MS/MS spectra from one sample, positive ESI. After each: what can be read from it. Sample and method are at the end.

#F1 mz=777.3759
108.857[2]
225.050[2]
235.070[3]
250.154[4] C11H21N3NaO2+
252.096[4] C9H15N3NaO4+
278.259[2]
302.149[3]
319.174[13]
321.734[2]
332.018[2]
347.171[7]
348.155[8]
349.149[9]
365.181[14]
376.817[2]
429.360[2]
462.233[34]
503.078[2]
531.766[2]
561.154[2] C21H26N6NaO11+
575.318[46]
664.292[8]
777.378[100] C33H54N8NaO12+ precursor
Call: C33H54N8NaO12+; most likely C33H54N8O12 as [M+Na]+. No structure assigned. Estimated probability 0.70. RT = 148 s

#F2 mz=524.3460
86.097[11] C5H12N+
116.071[28] C5H10NO2+
169.134[100] C9H17N2O+
183.150[1]
185.165[21] C10H21N2O+
197.129[96] C10H17N2O2+
211.144[3]
213.160[22] C11H21N2O2+
215.140[4] C10H19N2O3+
229.155[3]
281.150[1]
296.197[3]
310.212[20] C16H28N3O3+
312.192[34] C15H26N3O4+
326.207[5] C16H28N3O4+
341.218[2]
381.286[6] C20H37N4O3+
409.281[10] C21H37N4O4+
425.278[1]
Call: [M+H]+ of C26H45N5O6; a weak lead is CC(C)CC(NC(=O)C(N)C(C)C)C(=O)N1CCCC1C(=O)NC(C(=O)N1CCCC1C(=O)O)C(C)C or something close to it. Class: Polypeptides. Estimated probability 0.59. RT = 150 s.
Ranked candidates for C26H45N5O6 [M+H]+: 0.59 CC(C)CC(NC(=O)C(N)C(C)C)C(=O)N1CCCC1C(=O)NC(C(=O)N1CCCC1C(=O)O)C(C)C; 0.03 CCC(C)C(NC(=O)C(N)C(C)C)C(=O)N1CCCC1C(=O)NC(C(=O)N1CCCC1C(=O)O)C(C)C (in silico); 0.38 something else

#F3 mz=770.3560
84.045[3]
86.097[55] C5H12N+
102.055[15] C4H8NO2+
133.061[9] C4H9N2O3+
154.050[1]
172.061[1]
213.087[12] C9H13N2O4+
230.114[100] C9H16N3O4+
241.082[4]
301.103[2]
311.088[5]
329.098[22]
329.181[3]
414.187[6]
442.182[31]
541.249[4]
Call: C33H52N7O14+; most likely C33H51N7O14 as [M+H]+. No structure assigned. Class: Carboxylic acids and derivatives. Estimated probability 0.77. RT = 151 s

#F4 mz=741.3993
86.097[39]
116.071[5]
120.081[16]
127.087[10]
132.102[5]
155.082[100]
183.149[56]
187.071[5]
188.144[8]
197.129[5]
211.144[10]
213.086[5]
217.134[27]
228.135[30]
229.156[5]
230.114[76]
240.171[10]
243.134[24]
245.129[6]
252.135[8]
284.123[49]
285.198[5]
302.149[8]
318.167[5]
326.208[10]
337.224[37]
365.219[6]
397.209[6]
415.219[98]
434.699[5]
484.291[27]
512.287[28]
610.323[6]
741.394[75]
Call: Low-mass fragments fit 155.082 C7H11N2O2+, 127.087 C6H11N2O+, 120.081 C8H10N+, 116.071 C5H10NO2+, 86.097 C5H12N+. Possible markers: 120.081 (phenylalanine immonium), 86.097 (leucine or isoleucine immonium). RT = 152 s

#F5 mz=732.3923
84.045[12] C4H6NO+
84.081[7] C5H10N+
86.097[4] C5H12N+
101.071[21] C4H9N2O+
120.081[10] C8H10N+
129.103[7] C6H13N2O+
147.113[4] C6H15N2O2+
183.159[2] C7H20N4Na+
199.108[9] C9H15N2O3+
217.134[7] C13H17N2O+
226.156[3]
227.103[10]
229.119[7]
233.166[8]
244.130[3]
244.165[17] C11H22N3O3+
245.168[3]
261.162[7]
266.123[2]
341.182[3]
344.181[26]
361.221[3]
389.221[3] C23H30N2NaO2+
407.226[14]
504.279[44]
506.292[2]
518.262[3] C25H36N5O7+
603.347[40] C28H48N6NaO7+
606.561[2]
615.317[7]
633.327[4] C30H45N6O9+ (loss of C3H10NNaO)
714.376[24]
732.390[100] C33H55N7NaO10+ precursor
Call: [M+Na]+ of C33H55N7O10; a weak lead is CC(C)CC(NC(=O)C(NC(=O)C1CCCN1C(=O)C(N)CCC(=O)O)C(C)C)C(=O)NCC(=O)N1CCCC1C(=O)NC(C(=O)O)C(C)C or something close to it. This ion alone may not settle the call. Estimated probability 0.55. RT = 152 s

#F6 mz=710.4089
84.045[2]
86.097[50] C5H12N+
102.055[2]
116.071[2]
127.087[17] C6H11N2O+
155.082[30] C7H11N2O2+
169.134[28] C9H17N2O+
181.097[15] C9H13N2O2+
185.165[9] C10H21N2O+
197.129[17] C10H17N2O2+
199.108[8] C9H15N2O3+
209.093[22] C10H13N2O3+
213.160[2]
215.140[100] C10H19N2O3+
227.103[9] C10H15N2O4+
254.150[2]
262.155[5] C14H20N3O2+
268.166[1]
272.160[37] C12H22N3O4+
280.166[28] C14H22N3O3+
284.125[2]
300.155[2]
308.162[13]
310.211[2]
326.171[9] C15H24N3O5+
326.207[2]
385.243[14] C17H37O9+
393.251[21] C20H33N4O4+
421.245[15]
439.256[13]
450.272[2]
468.282[2]
478.265[25]
496.279[14]
692.399[2]
710.411[26] C33H56N7O10+ precursor
Call: [M+H]+ of C33H55N7O10; a weak lead is CC(C)CC(NC(=O)C(NC(=O)C1CCCN1C(=O)C(N)CCC(=O)O)C(C)C)C(=O)NCC(=O)N1CCCC1C(=O)NC(C(=O)O)C(C)C or something close to it. Estimated probability 0.60. RT = 152 s.
Ranked candidates for C33H55N7O10 [M+H]+: 0.60 CC(C)CC(NC(=O)C(NC(=O)C1CCCN1C(=O)C(N)CCC(=O)O)C(C)C)C(=O)NCC(=O)N1CCCC1C(=O)NC(C(=O)O)C(C)C; 0.40 something else

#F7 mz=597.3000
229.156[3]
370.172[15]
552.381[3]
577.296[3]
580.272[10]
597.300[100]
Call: Mass differences fit NH3 to 580.272. Formula candidates: C33H43ClFN4O3+ (score 0.10, explains 85%). RT = 152 s

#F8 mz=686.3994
98.060[1] C5H8NO+
112.087[16] C5H10N3+
113.071[1]
115.087[2] C5H11N2O+
120.081[2] C8H10N+
127.087[5] C6H11N2O+
140.082[3] C6H10N3O+
152.082[1] C7H10N3O+
154.098[4] C7H12N3O+
155.082[9] C7H11N2O2+
157.109[7] C6H13N4O+
169.109[28] C7H13N4O+
180.077[1]
183.150[2] C10H19N2O+
186.135[1] C7H16N5O+
197.103[16] C8H13N4O2+
214.130[2] C8H16N5O2+
217.134[5] C13H17N2O+
229.155[20] C11H21N2O3+
245.131[2]
252.135[1]
274.155[1] C15H20N3O2+
284.140[1]
294.155[1] C12H24NO7+
302.150[1] C16H20N3O3+
371.211[1]
413.230[6]
430.256[3]
441.224[2] C22H29N6O4+
458.251[1] C22H32N7O4+
459.235[1]
476.263[1]
556.288[4] C27H38N7O6+
573.315[10] C27H41N8O6+
669.372[9] C33H49N8O7+ (loss of NH3)
686.399[100] C33H52N9O7+ precursor
Call: [M+H]+ of C33H51N9O7; a weak lead is CCC(C)C(NC(=O)C1CCCN1C(=O)C(Cc1ccccc1)NC(=O)C1CCCN1C(=O)CNC(=O)C(N)CCCNC(=N)N)C(=O)O or something close to it. Class: Polypeptides. Estimated probability 0.69. RT = 155 s.
Ranked candidates for C33H51N9O7 [M+H]+: 0.69 CCC(C)C(NC(=O)C1CCCN1C(=O)C(Cc1ccccc1)NC(=O)C1CCCN1C(=O)CNC(=O)C(N)CCCNC(=N)N)C(=O)O; 0.31 something else

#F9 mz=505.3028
86.097[7] C5H12N+
136.076[15] C8H10NO+
183.149[4]
229.155[100] C11H21N2O3+
249.160[10] C14H21N2O2+
277.154[1]
Call: [M+H]+ of C26H40N4O6; a weak lead is CCC(C)C(NC(=O)C1CCCN1C(=O)C(NC(=O)C(N)Cc1ccc(O)cc1)C(C)CC)C(=O)O or something close to it. Class: Polypeptides. Estimated probability 0.53. RT = 156 s.
Ranked candidates for C26H40N4O6 [M+H]+: 0.38 CCC(C)C(NC(=O)C1CCCN1C(=O)C(NC(=O)C(N)Cc1ccc(O)cc1)C(C)CC)C(=O)O; 0.03 CCC(C)C(NC(=O)C1CCCN1C(=O)C(CC(C)C)NC(=O)C(N)Cc1ccc(O)cc1)C(=O)O (in silico); 0.03 CCC(C)C(NC(=O)C(N)Cc1ccc(O)cc1)C(=O)N1CCCC1C(=O)NC(CC(C)C)C(=O)O (in silico); 0.56 something else

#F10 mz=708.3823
85.971[5]
110.071[13] C5H8N3+
183.149[5] C10H19N2O+
247.112[26]
248.114[10]
248.306[6]
251.151[5]
462.047[5]
691.359[12]
708.382[100] C33H51N9NaO7+ precursor
Call: [M+Na]+ of C33H51N9O7; a weak lead is CCC(C)C(NC(=O)C1CCCN1C(=O)C(Cc1ccccc1)NC(=O)C1CCCN1C(=O)CNC(=O)C(N)CCCNC(=N)N)C(=O)O or something close to it. Class: Polypeptides. This ion alone may not settle the call. Estimated probability 0.62. RT = 156 s

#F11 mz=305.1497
86.097[4]
98.060[1]
104.053[4]
116.071[100] C5H10NO2+
120.081[25] C8H10N+
132.102[3]
140.070[4]
146.063[3]
162.092[14] C10H12NO+
190.087[2]
Call: [M+H]+ of C16H20N2O4; probably CC(=O)NC(Cc1ccccc1)C(=O)N1CCCC1C(=O)O or a near isomer. Class: Carboxylic acids and derivatives. Estimated probability 0.74. RT = 157 s.
Ranked candidates for C16H20N2O4 [M+H]+: 0.74 CC(=O)NC(Cc1ccccc1)C(=O)N1CCCC1C(=O)O; 0.26 something else

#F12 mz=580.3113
138.053[6] C5H9NNaO2+
150.053[1]
188.068[1]
193.132[1]
217.096[1]
235.105[4] C10H16N2NaO3+
239.137[6] C10H20N2NaO3+
285.122[1]
318.180[1]
334.175[1]
336.190[20]
382.174[3]
387.237[2] C19H32N4NaO3+
405.246[1]
415.233[1]
432.259[1]
433.242[45] C20H34N4NaO5+
481.243[1]
580.311[100] C29H43N5NaO6+ precursor
Call: [M+Na]+ of C29H43N5O6; probably CC(C)C(N)C(=O)NC(C(=O)N1CCCC1C(=O)N1CCCC1C(=O)NC(Cc1ccccc1)C(=O)O)C(C)C or a near isomer. Class: Polypeptides. Estimated probability 0.78. RT = 158 s.
Ranked candidates for C29H43N5O6 [M+Na]+: 0.78 CC(C)C(N)C(=O)NC(C(=O)N1CCCC1C(=O)N1CCCC1C(=O)NC(Cc1ccccc1)C(=O)O)C(C)C; 0.22 something else

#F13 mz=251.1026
88.040[6] C3H6NO2+
94.065[39] C6H8N+
102.055[100] C4H8NO2+
113.023[24] C5H5O3+
118.065[2]
120.045[9] C7H6NO+
130.050[44] C5H8NO3+
136.076[12] C8H10NO+
146.060[43] C9H8NO+
152.071[1]
158.045[16] C6H8NO4+ (loss of C6H7N)
163.088[2]
164.071[6] C9H10NO2+ (loss of C3H5NO2)
174.055[38] C10H8NO2+ (loss of C2H7NO2)
177.810[1]
205.134[7]
206.081[20] C11H12NO3+ (loss of CH3NO)
208.134[8]
219.076[1]
223.108[4] C11H15N2O3+ (loss of CO)
233.128[6]
251.103[5] C12H15N2O4+ precursor
Call: [M+H]+ of C12H14N2O4; a weak lead is methyl 4-(2-aminophenyl)-2-formamido-4-oxobutanoate, COC(=O)C(CC(=O)c1ccccc1N)NC=O or something close to it. Class: Carboxylic acids and derivatives. Estimated probability 0.51. RT = 160 s.
Ranked candidates for C12H14N2O4 [M+H]+: 0.34 methyl 4-(2-aminophenyl)-2-formamido-4-oxobutanoate, COC(=O)C(CC(=O)c1ccccc1N)NC=O; 0.66 something else

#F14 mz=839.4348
86.097[4] C5H12N+
120.081[6] C8H10N+
127.087[7] C6H11N2O+
155.082[91] C7H11N2O2+
156.085[3]
183.077[5] C8H11N2O3+
183.149[100] C10H19N2O+
184.153[11]
184.187[3]
217.134[24] C13H17N2O+
218.136[4]
230.115[27]
231.098[19]
240.171[16] C12H22N3O2+
245.129[7] C14H17N2O2+
252.134[42] C12H18N3O3+
288.699[4]
337.186[5] C15H29O8+
337.224[89]
338.227[12]
365.219[39]
535.392[4]
594.324[4]
595.314[30]
643.866[4]
671.263[4]
839.443[32]
Call: Best ion formula, uncertain: C41H59N8O11+. Estimated probability 0.61. RT = 160 s.
Ranked candidates for C41H58N8O11 [M+H]+: 0.13 CCC(C)C(NC(=O)C1CCCN1C(=O)CNC(=O)C1CCCN1C(=O)C(Cc1ccccc1)NC(=O)C1CCCN1)C(=O)N1CCCC1C(=O)NC(CC(=O)O)C(=O)O (in silico); 0.87 something else

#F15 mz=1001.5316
84.045[8] C4H6NO+
86.097[14] C5H12N+
101.072[3]
127.087[9] C6H11N2O+
136.076[100] C8H10NO+
147.045[3]
155.082[15] C7H11N2O2+
169.134[86] C9H17N2O+
181.097[31] C9H13N2O2+
185.165[3]
197.129[62] C10H17N2O2+
209.093[11] C10H13N2O3+
215.140[47] C10H19N2O3+
227.103[4]
241.083[4]
249.161[6]
254.150[3]
258.079[3]
258.109[12]
272.162[11]
275.104[11]
280.166[10] C14H22N3O3+
292.129[37] C14H18N3O4+
308.161[3]
310.213[19] C16H28N3O3+
326.172[4]
367.235[7]
385.244[3]
421.170[20]
478.267[4]
581.366[30]
589.299[3]
617.294[8]
730.378[18]
787.402[13]
1001.531[3] C47H73N10O14+ precursor
Call: C47H73N10O14+; most likely C47H72N10O14 as [M+H]+. No structure assigned. Class: Carboxylic acids and derivatives. Estimated probability 0.86. RT = 161 s.
Ranked candidates for C47H72N10O14 [M+H]+: 0.43 CC(C)CC(NC(=O)C(NC(=O)C1CCCN1C(=O)C(CCC(=O)O)NC(=O)C(CCC(N)=O)NC(=O)C(N)Cc1ccc(O)cc1)C(C)C)C(=O)NCC(=O)N1CCCC1C(=O)NC(C(=O)O)C(C)C; 0.57 something else

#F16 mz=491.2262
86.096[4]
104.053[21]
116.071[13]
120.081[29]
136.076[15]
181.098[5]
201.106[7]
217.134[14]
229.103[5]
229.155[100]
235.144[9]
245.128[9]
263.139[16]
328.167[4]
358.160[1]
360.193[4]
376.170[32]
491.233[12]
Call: Low-mass fragments fit 136.076 C8H10NO+, 120.081 C8H10N+, 116.071 C5H10NO2+. Possible markers: 136.076 (tyrosine immonium), 120.081 (phenylalanine immonium). RT = 161 s

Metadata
Sample origin: Bacillus
Instrument: Q Exactive
Sample: medium: M solid medium; strain: 6639; setting: 30 C incubation
Study: Bacillus 6639
